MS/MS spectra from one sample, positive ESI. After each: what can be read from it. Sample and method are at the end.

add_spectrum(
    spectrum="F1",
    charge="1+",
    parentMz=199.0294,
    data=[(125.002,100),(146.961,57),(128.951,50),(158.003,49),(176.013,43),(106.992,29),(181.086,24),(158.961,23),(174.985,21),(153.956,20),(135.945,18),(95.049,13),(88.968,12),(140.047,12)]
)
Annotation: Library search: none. Formula: undetermined. Observed at 1.1 min.

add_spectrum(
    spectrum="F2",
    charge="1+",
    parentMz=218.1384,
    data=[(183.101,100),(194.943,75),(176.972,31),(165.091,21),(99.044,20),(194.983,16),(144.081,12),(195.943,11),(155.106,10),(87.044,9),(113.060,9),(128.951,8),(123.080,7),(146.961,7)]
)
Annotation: Likely formula C10H16O4 ([M+NH4]+, ion C10H20NO4+). Observed at 1.1 min.

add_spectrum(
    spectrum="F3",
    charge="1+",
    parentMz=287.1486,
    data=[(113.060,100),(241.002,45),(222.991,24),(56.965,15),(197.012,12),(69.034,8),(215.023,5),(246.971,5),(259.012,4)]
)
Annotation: Tentatively C=C(C)C(=O)OCCOCCOCCOC(=O)C(=C)C (C14H22O6, [M+H]+). Observed at 1.1 min.
Structure candidates for C14H22O6 [M+H]+, most likely first: 53% C=C(C)C(=O)OCCOCCOCCOC(=O)C(=C)C; 47% not listed
Peak assignments: 69.034: C4H5O+; 113.060: C6H9O2+ (C8H14O4 lost)

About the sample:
Source given for the study: built environment
Acquired on: Q Exactive
Study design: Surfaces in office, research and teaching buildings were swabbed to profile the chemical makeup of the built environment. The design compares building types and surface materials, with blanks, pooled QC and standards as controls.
Surface location: couch_Rarmrest
Method: C18 positive ESI Q Exactive Plus
Extract: 50% ethanol
Setting: research building
Material: wood surface swab
Dataset: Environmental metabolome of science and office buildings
